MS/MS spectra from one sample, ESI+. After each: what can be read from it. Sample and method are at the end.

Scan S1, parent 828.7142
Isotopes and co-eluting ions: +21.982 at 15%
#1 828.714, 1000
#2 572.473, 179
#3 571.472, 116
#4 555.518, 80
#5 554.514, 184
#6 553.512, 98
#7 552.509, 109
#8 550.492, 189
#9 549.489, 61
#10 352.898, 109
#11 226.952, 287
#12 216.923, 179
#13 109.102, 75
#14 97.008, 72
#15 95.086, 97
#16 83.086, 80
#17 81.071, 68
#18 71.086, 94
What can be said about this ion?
Best ion formula, uncertain: C51H96NaO6+. What was isolated is the M+1 isotope of that ion. Elutes at 1315 s. Energy setting: 27.5.

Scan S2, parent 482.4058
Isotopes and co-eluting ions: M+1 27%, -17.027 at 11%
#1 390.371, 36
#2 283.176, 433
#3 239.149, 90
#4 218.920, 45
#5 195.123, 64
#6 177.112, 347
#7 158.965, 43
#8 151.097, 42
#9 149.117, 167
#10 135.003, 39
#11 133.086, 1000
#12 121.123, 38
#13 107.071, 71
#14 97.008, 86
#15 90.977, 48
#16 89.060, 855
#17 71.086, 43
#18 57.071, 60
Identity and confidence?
C25H56NO7+; most likely C25H52O7 as [M+NH4]+. No structure assigned. Class: Organooxygen compounds. Confidence 0.90. Elutes at 1315 s. Energy setting: 27.5.
Structure candidates for C25H52O7 [M+NH4]+, most likely first: CCCCCCCCCCCCCOCCOCCOCCOCCOCCOCCO, p=27%; CCCCCCCCCCCC(C)OCCOCCOCCOCCOCCOCCO (in silico), p=8%; something else, p=65%

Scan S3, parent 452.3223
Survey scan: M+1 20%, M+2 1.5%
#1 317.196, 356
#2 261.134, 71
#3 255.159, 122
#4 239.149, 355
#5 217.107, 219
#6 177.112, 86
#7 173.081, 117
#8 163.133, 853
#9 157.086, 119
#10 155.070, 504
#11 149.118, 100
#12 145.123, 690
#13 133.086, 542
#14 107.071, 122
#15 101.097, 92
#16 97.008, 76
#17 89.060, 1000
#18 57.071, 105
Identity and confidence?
[M+NH4]+ of C22H42O8, probably Bis[2-(2-butoxyethoxy)ethyl] hexandioate, CCCCOCCOCCOC(=O)CCCCC(=O)OCCOCCOCCCC. Confidence 0.72. Elutes at 1317 s. Energy setting: 27.5.
Structure candidates for C22H42O8 [M+NH4]+, most likely first: Bis[2-(2-butoxyethoxy)ethyl] hexandioate, CCCCOCCOCCOC(=O)CCCCC(=O)OCCOCCOCCCC, p=72%; something else, p=28%

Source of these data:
Species: Homo sapiens
Mass spectrometer: Thermo Q Exactive Orbitrap
Preparation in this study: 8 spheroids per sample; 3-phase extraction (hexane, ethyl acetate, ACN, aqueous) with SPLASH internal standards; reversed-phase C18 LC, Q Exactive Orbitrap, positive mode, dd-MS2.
Time: day 19
Strain: TERT-hWA
Extract: hexane phase
Method: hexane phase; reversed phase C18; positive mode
Treatment: adipogenic differentiation cocktail
Material: Adipocyte spheroids
Project: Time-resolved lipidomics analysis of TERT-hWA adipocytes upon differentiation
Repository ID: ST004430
